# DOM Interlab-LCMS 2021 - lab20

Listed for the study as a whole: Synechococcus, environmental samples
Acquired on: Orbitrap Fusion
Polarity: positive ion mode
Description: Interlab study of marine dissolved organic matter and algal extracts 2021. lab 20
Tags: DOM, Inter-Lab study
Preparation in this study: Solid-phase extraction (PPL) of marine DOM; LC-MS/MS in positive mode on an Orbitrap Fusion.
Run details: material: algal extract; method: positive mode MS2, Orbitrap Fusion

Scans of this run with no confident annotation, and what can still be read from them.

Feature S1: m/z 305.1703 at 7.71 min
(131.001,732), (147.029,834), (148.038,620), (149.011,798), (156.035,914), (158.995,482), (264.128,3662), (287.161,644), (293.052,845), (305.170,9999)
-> Mass differences fit H2O to 287.161. No formula scored well. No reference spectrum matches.

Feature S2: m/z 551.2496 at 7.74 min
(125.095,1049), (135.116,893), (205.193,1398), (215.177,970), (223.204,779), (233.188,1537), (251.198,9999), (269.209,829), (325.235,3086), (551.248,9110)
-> Low-mass fragments fit 135.116 C10H15+, 125.095 C8H13O+. Candidate ion formulas, none certain: C26H39N4O7S+ (100% of fragment height). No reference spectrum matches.

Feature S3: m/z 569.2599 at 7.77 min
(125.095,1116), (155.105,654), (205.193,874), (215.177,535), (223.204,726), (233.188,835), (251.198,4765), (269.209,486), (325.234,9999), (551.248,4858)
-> Mass differences fit H2O to 551.248. Candidate ion formulas, none certain: C34H37N2O6+ (98% of fragment height). Top candidate: [M+H]+ of C34H36N2O6. Under C34H37N2O6+: fragment formulas: 551.248 C34H35N2O5+, 251.198 C16H27O2+, 233.188 C16H25O+, 223.204 C15H27O+, 215.177 C16H23+, 205.193 C15H25+, 155.105 C9H15O2+, 125.095 C8H13O+. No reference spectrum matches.

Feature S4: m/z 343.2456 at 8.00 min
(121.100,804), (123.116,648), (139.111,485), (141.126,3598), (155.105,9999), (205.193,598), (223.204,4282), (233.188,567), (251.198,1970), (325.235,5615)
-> Tentatively the lipid MG 16:2;O (C19H34O5, [M+H]+).
Peaks:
m/z 121.100 C9H13+
m/z 123.116 C9H15+
m/z 139.111 C9H15O+
m/z 141.126 C9H17O+
m/z 155.105 C9H15O2+ (loss of C10H20O3)
m/z 205.193 C15H25+ (loss of C4H10O5)
m/z 223.204 C15H27O+ (loss of C4H8O4)
m/z 233.188 C16H25O+ (loss of C3H10O4)
m/z 251.198 C16H27O2+ (loss of C3H8O3)
m/z 325.235 C19H33O4+ (loss of H2O)

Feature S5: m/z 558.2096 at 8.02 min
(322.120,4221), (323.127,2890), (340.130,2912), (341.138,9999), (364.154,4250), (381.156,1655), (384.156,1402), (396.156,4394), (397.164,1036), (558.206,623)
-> Mass differences fit C6H10O5 to 396.156. No formula scored well. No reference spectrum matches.

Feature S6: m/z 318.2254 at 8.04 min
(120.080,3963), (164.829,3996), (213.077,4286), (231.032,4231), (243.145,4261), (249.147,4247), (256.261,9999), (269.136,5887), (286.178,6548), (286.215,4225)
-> Composition C16H32NO5+; not identified further. This scan alone may not settle the call.

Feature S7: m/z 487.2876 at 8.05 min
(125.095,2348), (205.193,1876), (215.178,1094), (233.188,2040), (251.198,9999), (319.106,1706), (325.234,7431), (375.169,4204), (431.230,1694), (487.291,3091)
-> Mass differences fit C6H10O5 to 325.234. Low-mass fragments fit 125.095 C8H13O+. No formula scored well. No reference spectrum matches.

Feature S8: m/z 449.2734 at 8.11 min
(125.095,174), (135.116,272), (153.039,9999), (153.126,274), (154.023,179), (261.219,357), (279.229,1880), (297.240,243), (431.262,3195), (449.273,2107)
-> Mass differences fit H2O to 431.262. Candidate ion formulas, none certain: C23H37N4O5+ (100% of fragment height). Top candidate: [M+H]+ of C23H36N4O5. Under C23H37N4O5+: assigned ions: 431.262 C23H35N4O4+, 279.229 C18H31O2+, 153.039 C5H5N4O2+. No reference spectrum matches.

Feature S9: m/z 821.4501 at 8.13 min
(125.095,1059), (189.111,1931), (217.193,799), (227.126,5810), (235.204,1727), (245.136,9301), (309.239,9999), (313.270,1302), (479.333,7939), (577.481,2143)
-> Low-mass fragments fit 125.095 C8H13O+. No formula scored well. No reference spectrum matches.

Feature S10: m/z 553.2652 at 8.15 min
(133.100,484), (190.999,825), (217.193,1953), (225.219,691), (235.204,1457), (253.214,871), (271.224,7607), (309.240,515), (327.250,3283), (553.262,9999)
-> Low-mass fragments fit 133.100 C10H13+. No formula scored well. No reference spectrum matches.

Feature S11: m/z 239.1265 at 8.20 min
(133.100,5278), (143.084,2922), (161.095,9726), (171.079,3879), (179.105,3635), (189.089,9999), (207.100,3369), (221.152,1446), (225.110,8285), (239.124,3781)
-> Ion C13H19O4+, likely [M+H]+ of C13H18O4; structure open.
Peaks:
m/z 133.100 C10H13+ (loss of C3H6O4)
m/z 143.084 C11H11+ (loss of C2H8O4)
m/z 161.095 C11H13O+ (loss of C2H6O3)
m/z 171.079 C12H11O+ (loss of CH8O3)
m/z 179.105 C11H15O2+ (loss of C2H4O2)
m/z 189.089 C12H13O2+ (loss of CH6O2)
m/z 207.100 C12H15O3+ (loss of CH4O)
m/z 225.110 C12H17O4+ (loss of CH2)
m/z 239.124 precursor
Possible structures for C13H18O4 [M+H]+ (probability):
0.06 methyl 7-(3,5-dioxocyclopenten-1-yl)heptanoate, COC(=O)CCCCCCC1=CC(=O)CC1=O
0.04 COC(=O)C=CCCCCC1C(=O)C=CC1O
0.03 CCCC=C1OC(=O)C2=C1CCC(O)C2OC
0.03 C=C1C(=O)OC(C2CCCCC2)C1C(=O)OC
0.84 not listed

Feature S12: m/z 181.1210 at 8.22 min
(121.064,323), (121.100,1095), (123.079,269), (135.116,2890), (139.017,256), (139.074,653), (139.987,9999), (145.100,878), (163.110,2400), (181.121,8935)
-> Composition C11H17O2+; not identified further.

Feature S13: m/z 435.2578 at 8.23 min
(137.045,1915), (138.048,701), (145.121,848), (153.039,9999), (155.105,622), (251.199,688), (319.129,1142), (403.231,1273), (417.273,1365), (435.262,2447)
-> Ion formula probably C22H35N4O5+.
Peaks:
m/z 137.045 C5H5N4O+
m/z 145.121 C8H17O2+
m/z 153.039 C5H5N4O2+
m/z 155.105 C9H15O2+
m/z 251.199 C16H27O2+ (loss of C6H8N4O3)
m/z 403.231 C21H31N4O4+ (loss of CH4O)

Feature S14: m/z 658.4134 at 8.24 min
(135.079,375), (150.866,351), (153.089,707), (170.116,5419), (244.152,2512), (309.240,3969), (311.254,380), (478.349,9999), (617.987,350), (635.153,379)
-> Low-mass fragments fit 170.116 C9H16NO2+. No formula scored well. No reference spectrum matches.

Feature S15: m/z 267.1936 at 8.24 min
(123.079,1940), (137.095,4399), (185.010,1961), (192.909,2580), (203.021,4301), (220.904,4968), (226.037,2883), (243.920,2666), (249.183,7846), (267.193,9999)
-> Ion C16H27O3+, likely [M+H]+ of C16H26O3; structure open.
